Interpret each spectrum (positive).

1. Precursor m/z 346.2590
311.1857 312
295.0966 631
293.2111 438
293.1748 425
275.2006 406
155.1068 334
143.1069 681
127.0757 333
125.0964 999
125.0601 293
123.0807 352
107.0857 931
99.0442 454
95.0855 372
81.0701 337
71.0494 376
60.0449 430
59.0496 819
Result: Ion formula probably C18H36NO5+. Eluted at 197 s.
Annotated peaks: 59.0496 C3H7O+; 71.0494 C4H7O+; 81.0701 C6H9+; 95.0855 C7H11+; 99.0442 C5H7O2+; 107.0857 C8H11+; 123.0807 C8H11O+; 125.0601 C7H9O2+; 125.0964 C8H13O+; 127.0757 C7H11O2+; 143.1069 C8H15O2+; 155.1068 C9H15O2+; 275.2006 C18H27O2+ (loss of H9NO3); 293.2111 C18H29O3+ (loss of 2 H2O + NH3)

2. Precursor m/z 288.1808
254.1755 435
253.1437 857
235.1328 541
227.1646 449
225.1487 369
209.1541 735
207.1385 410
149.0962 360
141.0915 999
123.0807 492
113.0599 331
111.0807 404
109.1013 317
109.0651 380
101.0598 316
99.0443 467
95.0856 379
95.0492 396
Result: Ion C14H26NO5+, likely [M+NH4]+ of C14H22O5; structure open. Eluted at 168 s.
Annotated peaks: 95.0492 C6H7O+; 95.0856 C7H11+; 99.0443 C5H7O2+; 101.0598 C5H9O2+; 109.0651 C7H9O+; 109.1013 C8H13+; 111.0807 C7H11O+; 113.0599 C6H9O2+; 123.0807 C8H11O+; 141.0915 C8H13O2+; 149.0962 C10H13O+; 207.1385 C13H19O2+ (loss of CH7NO3); 209.1541 C13H21O2+ (loss of CH5NO3); 225.1487 C13H21O3+ (loss of CH5NO2); 227.1646 C13H23O3+ (loss of CH3NO2); 235.1328 C14H19O3+ (loss of 2 H2O + NH3); 253.1437 C14H21O4+ (loss of H2O + NH3)

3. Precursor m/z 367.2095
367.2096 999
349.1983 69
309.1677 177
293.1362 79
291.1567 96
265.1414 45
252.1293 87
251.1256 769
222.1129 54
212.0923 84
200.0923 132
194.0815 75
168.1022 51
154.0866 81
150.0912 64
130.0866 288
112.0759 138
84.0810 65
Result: Ion formula probably C18H32NaO6+. This scan alone may not settle the call. Eluted at 192 s.
Annotated peaks: 251.1256 C12H20NaO4+; 265.1414 C13H22NaO4+; 291.1567 C15H24NaO4+ (loss of C3H8O2); 293.1362 C14H22NaO5+ (loss of C4H10O); 309.1677 C15H26NaO5+ (loss of C3H6O); 349.1983 C18H30NaO5+ (loss of H2O); 367.2096 precursor

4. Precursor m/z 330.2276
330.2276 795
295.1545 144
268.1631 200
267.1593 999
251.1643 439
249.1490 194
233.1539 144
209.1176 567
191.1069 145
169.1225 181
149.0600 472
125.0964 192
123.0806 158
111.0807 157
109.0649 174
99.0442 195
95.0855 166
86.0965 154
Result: Ion formula probably C17H32NO5+. Eluted at 180 s.
Annotated peaks: 95.0855 C7H11+; 99.0442 C5H7O2+; 109.0649 C7H9O+; 111.0807 C7H11O+; 123.0806 C8H11O+; 125.0964 C8H13O+; 149.0600 C9H9O2+; 169.1225 C10H17O2+; 233.1539 C15H21O2+ (loss of C2H11NO3); 249.1490 C15H21O3+ (loss of C2H11NO2); 251.1643 C15H23O3+ (loss of C2H9NO2); 267.1593 C15H23O4+ (loss of C2H9NO); 330.2276 precursor

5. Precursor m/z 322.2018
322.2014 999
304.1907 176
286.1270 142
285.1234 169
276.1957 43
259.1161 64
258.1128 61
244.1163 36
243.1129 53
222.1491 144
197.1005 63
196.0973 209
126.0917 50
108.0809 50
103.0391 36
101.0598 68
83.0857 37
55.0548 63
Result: Ion C18H28NO4+, likely [M+H]+ of C18H27NO4; structure open. Eluted at 178 s.
Annotated peaks: 55.0548 C4H7+; 83.0857 C6H11+; 101.0598 C5H9O2+; 103.0391 C4H7O3+; 108.0809 C7H10N+; 126.0917 C7H12NO+; 196.0973 C10H14NO3+; 222.1491 C13H20NO2+; 276.1957 C17H26NO2+ (loss of CH2O2); 304.1907 C18H26NO3+ (loss of H2O); 322.2014 precursor

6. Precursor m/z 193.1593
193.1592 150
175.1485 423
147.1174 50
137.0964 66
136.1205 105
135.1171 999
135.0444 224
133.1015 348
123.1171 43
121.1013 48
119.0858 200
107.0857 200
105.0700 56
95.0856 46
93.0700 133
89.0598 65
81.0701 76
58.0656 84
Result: Ion C13H21O+, likely [M+H]+ of C13H20O; structure open. Eluted at 222 s.
Annotated peaks: 81.0701 C6H9+; 93.0700 C7H9+; 95.0856 C7H11+ (loss of C6H10O); 105.0700 C8H9+ (loss of C5H12O); 107.0857 C8H11+ (loss of C5H10O); 119.0858 C9H11+ (loss of C4H10O); 121.1013 C9H13+ (loss of C4H8O); 123.1171 C9H15+ (loss of C4H6O); 133.1015 C10H13+ (loss of C3H8O); 135.1171 C10H15+ (loss of C3H6O); 137.0964 C9H13O+ (loss of C4H8); 147.1174 C11H15+ (loss of C2H6O); 175.1485 C13H19+ (loss of H2O); 193.1592 precursor
Chance of each structure for C13H20O [M+H]+: Ionone, CC(=O)C=CC1C(C)=CCCC1(C)C: 0.08; 1-(3-methyl-6-prop-1-en-2-ylcyclohex-2-en-1-yl)propan-2-one, C=C(C)C1CCC(C)=CC1CC(C)=O: 0.05; pseudoionone, CC(=O)C=CC=C(C)CCC=C(C)C: 0.04; other: 0.83

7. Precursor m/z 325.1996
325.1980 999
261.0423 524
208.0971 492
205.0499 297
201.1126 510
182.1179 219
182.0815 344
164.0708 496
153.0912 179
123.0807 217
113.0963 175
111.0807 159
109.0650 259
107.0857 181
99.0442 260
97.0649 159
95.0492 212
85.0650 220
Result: Small ions: 123.0807 C8H11O+, 113.0963 C7H13O+, 111.0807 C7H11O+, 109.0650 C7H9O+, 107.0857 C8H11+, 99.0442 C5H7O2+, 97.0649 C6H9O+, 95.0492 C6H7O+, 85.0650 C5H9O+. Formula: undetermined. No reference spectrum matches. Eluted at 183 s.

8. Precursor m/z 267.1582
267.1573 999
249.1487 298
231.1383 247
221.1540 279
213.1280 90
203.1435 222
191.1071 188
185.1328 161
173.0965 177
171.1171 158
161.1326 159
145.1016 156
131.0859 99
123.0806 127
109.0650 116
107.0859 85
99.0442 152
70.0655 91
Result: Precursor loses H2O to 249.1487, 2 H2O to 231.1383. Small ions: 161.1326 C12H17+, 145.1016 C11H13+, 131.0859 C10H11+, 123.0806 C8H11O+, 109.0650 C7H9O+, 107.0859 C8H11+, 99.0442 C5H7O2+, 70.0655 C4H8N+. Often a marker: 70.0655 (proline immonium); isomers are possible. Formula: undetermined. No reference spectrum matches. Eluted at 154 s.

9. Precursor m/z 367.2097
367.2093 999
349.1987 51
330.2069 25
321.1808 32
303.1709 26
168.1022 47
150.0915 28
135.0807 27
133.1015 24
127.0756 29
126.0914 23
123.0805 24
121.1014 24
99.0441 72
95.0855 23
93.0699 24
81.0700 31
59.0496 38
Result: Ion formula probably C18H32NaO6+. This scan alone may not settle the call. Eluted at 203 s.
Annotated peaks: 59.0496 C3H7O+; 81.0700 C6H9+; 93.0699 C7H9+; 95.0855 C7H11+; 99.0441 C5H7O2+; 121.1014 C9H13+; 123.0805 C8H11O+; 127.0756 C7H11O2+; 133.1015 C10H13+; 135.0807 C9H11O+; 349.1987 C18H30NaO5+ (loss of H2O); 367.2093 precursor

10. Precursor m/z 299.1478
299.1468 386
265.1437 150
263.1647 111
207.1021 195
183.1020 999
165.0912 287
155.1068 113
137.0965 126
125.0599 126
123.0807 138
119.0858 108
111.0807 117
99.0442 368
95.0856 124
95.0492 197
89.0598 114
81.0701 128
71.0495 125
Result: Ion C15H23O6+, likely [M+H]+ of C15H22O6; structure open. Eluted at 183 s.
Annotated peaks: 71.0495 C4H7O+; 81.0701 C6H9+; 89.0598 C4H9O2+; 95.0492 C6H7O+; 95.0856 C7H11+; 99.0442 C5H7O2+; 111.0807 C7H11O+; 119.0858 C9H11+; 123.0807 C8H11O+; 125.0599 C7H9O2+; 137.0965 C9H13O+; 155.1068 C9H15O2+; 165.0912 C10H13O2+; 183.1020 C10H15O3+; 207.1021 C12H15O3+ (loss of C3H8O3); 299.1468 precursor

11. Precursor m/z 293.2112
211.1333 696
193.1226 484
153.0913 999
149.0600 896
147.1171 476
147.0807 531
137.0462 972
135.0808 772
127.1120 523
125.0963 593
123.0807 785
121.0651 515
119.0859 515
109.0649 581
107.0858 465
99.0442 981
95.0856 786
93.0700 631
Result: Ion C18H29O3+, likely [M+H]+ of C18H28O3; structure open. Eluted at 192 s.
Annotated peaks: 93.0700 C7H9+; 95.0856 C7H11+; 99.0442 C5H7O2+; 107.0858 C8H11+; 109.0649 C7H9O+; 119.0859 C9H11+; 121.0651 C8H9O+; 123.0807 C8H11O+; 125.0963 C8H13O+; 127.1120 C8H15O+; 135.0808 C9H11O+; 147.0807 C10H11O+; 147.1171 C11H15+; 149.0600 C9H9O2+; 153.0913 C9H13O2+; 193.1226 C12H17O2+; 211.1333 C12H19O3+ (loss of C6H10)

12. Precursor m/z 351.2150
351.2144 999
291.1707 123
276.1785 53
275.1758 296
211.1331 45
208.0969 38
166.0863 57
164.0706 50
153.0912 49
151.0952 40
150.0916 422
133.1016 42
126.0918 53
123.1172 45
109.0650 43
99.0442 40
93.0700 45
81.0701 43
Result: Ion formula probably C18H32NaO5+. This scan alone may not settle the call. Eluted at 212 s.

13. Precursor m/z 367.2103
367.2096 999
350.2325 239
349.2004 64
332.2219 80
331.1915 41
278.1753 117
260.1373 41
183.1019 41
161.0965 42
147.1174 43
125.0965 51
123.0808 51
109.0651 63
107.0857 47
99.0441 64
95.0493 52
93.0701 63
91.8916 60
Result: Precursor loses H2O to 349.2004. Small ions: 147.1174 C11H15+, 125.0965 C8H13O+, 123.0808 C8H11O+, 109.0651 C7H9O+, 107.0857 C8H11+, 99.0441 C5H7O2+, 95.0493 C6H7O+, 93.0701 C7H9+. Formula: undetermined. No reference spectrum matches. Eluted at 219 s.

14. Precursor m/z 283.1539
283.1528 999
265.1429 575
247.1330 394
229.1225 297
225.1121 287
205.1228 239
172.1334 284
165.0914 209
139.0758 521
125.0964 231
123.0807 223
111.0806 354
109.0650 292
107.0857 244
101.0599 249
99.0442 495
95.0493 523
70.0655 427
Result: Precursor loses H2O to 265.1429, 2 H2O to 247.1330, 3 H2O to 229.1225. Small ions: 125.0964 C8H13O+, 123.0807 C8H11O+, 111.0806 C7H11O+, 109.0650 C7H9O+, 107.0857 C8H11+, 101.0599 C5H9O2+, 99.0442 C5H7O2+, 95.0493 C6H7O+, 70.0655 C4H8N+. Often a marker: 70.0655 (proline immonium); isomers are possible. Formula: undetermined. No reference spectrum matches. Eluted at 162 s.

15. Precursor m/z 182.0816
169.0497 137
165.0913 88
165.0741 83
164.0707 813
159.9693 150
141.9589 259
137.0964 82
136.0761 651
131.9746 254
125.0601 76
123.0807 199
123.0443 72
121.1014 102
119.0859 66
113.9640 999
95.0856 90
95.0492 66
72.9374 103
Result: Ion C9H12NO3+, likely [M+H]+ of C9H11NO3; structure open. Much of the strong signal is not assigned to this ion. Eluted at 162 s.

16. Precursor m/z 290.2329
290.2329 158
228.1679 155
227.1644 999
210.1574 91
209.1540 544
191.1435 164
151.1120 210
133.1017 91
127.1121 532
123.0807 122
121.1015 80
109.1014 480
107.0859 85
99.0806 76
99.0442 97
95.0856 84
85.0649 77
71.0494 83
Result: Ion C15H32NO4+, likely [M+NH4]+ of C15H28O4; structure open. Eluted at 170 s.
Annotated peaks: 71.0494 C4H7O+; 85.0649 C5H9O+; 95.0856 C7H11+; 99.0442 C5H7O2+; 99.0806 C6H11O+; 107.0859 C8H11+; 109.1014 C8H13+; 121.1015 C9H13+; 123.0807 C8H11O+; 127.1121 C8H15O+; 133.1017 C10H13+; 151.1120 C10H15O+; 191.1435 C13H19O+ (loss of C2H13NO3); 209.1540 C13H21O2+ (loss of C2H11NO2); 227.1644 C13H23O3+ (loss of C2H9NO); 290.2329 precursor

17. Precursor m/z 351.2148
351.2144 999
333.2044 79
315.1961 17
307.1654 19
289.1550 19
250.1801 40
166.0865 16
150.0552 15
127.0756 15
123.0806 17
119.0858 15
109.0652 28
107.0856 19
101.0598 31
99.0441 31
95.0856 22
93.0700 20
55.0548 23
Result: Precursor loses H2O to 333.2044. Small ions: 127.0756 C7H11O2+, 123.0806 C8H11O+, 119.0858 C9H11+, 109.0652 C7H9O+, 107.0856 C8H11+, 101.0598 C5H9O2+, 99.0441 C5H7O2+, 95.0856 C7H11+, 93.0700 C7H9+, 55.0548 C4H7+. Formula: undetermined. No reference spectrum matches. Eluted at 191 s.

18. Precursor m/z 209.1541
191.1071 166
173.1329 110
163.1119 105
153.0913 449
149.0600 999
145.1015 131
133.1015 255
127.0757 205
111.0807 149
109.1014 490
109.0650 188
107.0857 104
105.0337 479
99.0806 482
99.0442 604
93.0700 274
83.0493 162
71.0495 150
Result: Ion C13H21O2+, likely [M+H]+ of C13H20O2; structure open. Eluted at 200 s.
Annotated peaks: 71.0495 C4H7O+; 83.0493 C5H7O+; 93.0700 C7H9+; 99.0442 C5H7O2+; 99.0806 C6H11O+; 105.0337 C7H5O+; 107.0857 C8H11+; 109.0650 C7H9O+; 109.1014 C8H13+; 111.0807 C7H11O+ (loss of C6H10O); 127.0757 C7H11O2+ (loss of C6H10); 133.1015 C10H13+ (loss of C3H8O2); 145.1015 C11H13+ (loss of C2H8O2); 153.0913 C9H13O2+ (loss of C4H8); 163.1119 C11H15O+ (loss of C2H6O); 173.1329 C13H17+ (loss of 2 H2O)

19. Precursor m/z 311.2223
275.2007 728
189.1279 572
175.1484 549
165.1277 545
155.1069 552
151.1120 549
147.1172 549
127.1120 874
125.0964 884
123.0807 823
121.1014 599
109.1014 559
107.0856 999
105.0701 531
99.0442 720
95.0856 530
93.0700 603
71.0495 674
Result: Precursor loses 2 H2O to 275.2007. Small ions: 165.1277 C11H17O+, 155.1069 C9H15O2+, 151.1120 C10H15O+, 147.1172 C11H15+, 127.1120 C8H15O+, 125.0964 C8H13O+, 123.0807 C8H11O+, 121.1014 C9H13+, 109.1014 C8H13+, 107.0856 C8H11+, 105.0701 C8H9+, 99.0442 C5H7O2+, 95.0856 C7H11+, 93.0700 C7H9+, 71.0495 C4H7O+. Formula: undetermined. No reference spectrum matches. Eluted at 199 s.

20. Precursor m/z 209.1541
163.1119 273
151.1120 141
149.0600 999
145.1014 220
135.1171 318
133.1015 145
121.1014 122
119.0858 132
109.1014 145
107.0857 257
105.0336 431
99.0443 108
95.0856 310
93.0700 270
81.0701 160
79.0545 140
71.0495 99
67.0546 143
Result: Ion C13H21O2+, likely [M+H]+ of C13H20O2; structure open. Eluted at 216 s.
Annotated peaks: 67.0546 C5H7+; 71.0495 C4H7O+; 79.0545 C6H7+; 81.0701 C6H9+; 93.0700 C7H9+; 95.0856 C7H11+; 99.0443 C5H7O2+; 105.0336 C7H5O+; 107.0857 C8H11+; 109.1014 C8H13+; 119.0858 C9H11+ (loss of C4H10O2); 121.1014 C9H13+ (loss of C4H8O2); 133.1015 C10H13+ (loss of C3H8O2); 135.1171 C10H15+ (loss of C3H6O2); 145.1014 C11H13+ (loss of C2H8O2); 151.1120 C10H15O+ (loss of C3H6O); 163.1119 C11H15O+ (loss of C2H6O)
Chance of each structure for C13H20O2 [M+H]+: CC(=O)C=CC12OC1(C)CCCC2(C)C: 0.12; CC1=CC(=O)CC(C)(C)C1C=CC(C)O: 0.06; other: 0.82

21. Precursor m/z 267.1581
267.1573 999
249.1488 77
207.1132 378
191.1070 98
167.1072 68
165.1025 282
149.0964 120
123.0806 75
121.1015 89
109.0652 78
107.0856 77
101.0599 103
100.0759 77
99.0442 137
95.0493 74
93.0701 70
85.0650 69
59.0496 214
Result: Precursor loses H2O to 249.1488. Small ions: 149.0964 C10H13O+, 123.0806 C8H11O+, 121.1015 C9H13+, 109.0652 C7H9O+, 107.0856 C8H11+, 101.0599 C5H9O2+, 100.0759 C5H10NO+, 99.0442 C5H7O2+, 95.0493 C6H7O+, 93.0701 C7H9+, 85.0650 C5H9O+, 59.0496 C3H7O+. Formula: undetermined. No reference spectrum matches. Eluted at 166 s.

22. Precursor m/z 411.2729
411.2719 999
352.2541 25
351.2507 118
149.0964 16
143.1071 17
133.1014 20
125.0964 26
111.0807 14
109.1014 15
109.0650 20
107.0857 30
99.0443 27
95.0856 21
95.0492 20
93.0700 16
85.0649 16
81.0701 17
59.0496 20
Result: Ion C21H40NaO6+, likely [M+Na]+ of C21H40O6; structure open. Eluted at 215 s.
Annotated peaks: 59.0496 C3H7O+; 81.0701 C6H9+; 85.0649 C5H9O+; 93.0700 C7H9+; 95.0492 C6H7O+; 95.0856 C7H11+; 99.0443 C5H7O2+; 107.0857 C8H11+; 109.0650 C7H9O+; 109.1014 C8H13+; 111.0807 C7H11O+; 125.0964 C8H13O+; 133.1014 C10H13+; 143.1071 C8H15O2+; 149.0964 C10H13O+; 351.2507 C19H36NaO4+ (loss of C2H4O2); 411.2719 precursor

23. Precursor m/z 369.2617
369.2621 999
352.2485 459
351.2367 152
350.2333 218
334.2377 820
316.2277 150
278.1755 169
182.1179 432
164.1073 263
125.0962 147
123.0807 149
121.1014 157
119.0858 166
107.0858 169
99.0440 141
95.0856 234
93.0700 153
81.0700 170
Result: Small ions: 164.1073 C10H14NO+, 125.0962 C8H13O+, 123.0807 C8H11O+, 121.1014 C9H13+, 119.0858 C9H11+, 107.0858 C8H11+, 95.0856 C7H11+, 93.0700 C7H9+, 81.0700 C6H9+. Formula: undetermined. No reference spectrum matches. Eluted at 222 s.

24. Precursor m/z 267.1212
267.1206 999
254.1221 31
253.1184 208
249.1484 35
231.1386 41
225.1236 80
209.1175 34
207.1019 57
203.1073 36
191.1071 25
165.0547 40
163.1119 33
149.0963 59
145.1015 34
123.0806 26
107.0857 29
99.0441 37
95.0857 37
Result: Ion C12H20NaO5+, likely [M+Na]+ of C12H20O5; structure open. This scan alone may not settle the call. Eluted at 198 s.
Annotated peaks: 95.0857 C7H11+; 99.0441 C5H7O2+; 107.0857 C8H11+; 123.0806 C8H11O+; 145.1015 C11H13+; 149.0963 C10H13O+; 163.1119 C11H15O+; 165.0547 C9H9O3+; 191.1071 C12H15O2+ (loss of H5NaO3); 207.1019 C12H15O3+ (loss of H5NaO2); 209.1175 C12H17O3+ (loss of H3NaO2); 267.1206 precursor

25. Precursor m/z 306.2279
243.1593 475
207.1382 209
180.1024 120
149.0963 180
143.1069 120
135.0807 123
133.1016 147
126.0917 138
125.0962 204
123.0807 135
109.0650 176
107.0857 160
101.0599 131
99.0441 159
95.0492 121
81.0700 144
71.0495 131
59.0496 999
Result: Ion C15H32NO5+, likely [M+NH4]+ of C15H28O5; structure open. This scan alone may not settle the call. Eluted at 165 s.
Annotated peaks: 59.0496 C3H7O+; 71.0495 C4H7O+; 81.0700 C6H9+; 95.0492 C6H7O+; 99.0441 C5H7O2+; 101.0599 C5H9O2+; 107.0857 C8H11+; 109.0650 C7H9O+; 123.0807 C8H11O+; 125.0962 C8H13O+; 133.1016 C10H13+; 135.0807 C9H11O+; 143.1069 C8H15O2+; 149.0963 C10H13O+; 207.1382 C13H19O2+ (loss of C2H13NO3); 243.1593 C13H23O4+ (loss of C2H9NO)

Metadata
Organism: Homo sapiens
MS platform: Q Exactive
Study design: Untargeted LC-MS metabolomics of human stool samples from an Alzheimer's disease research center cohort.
Material: stool
Data set: U19 Stanford ADRC Samples
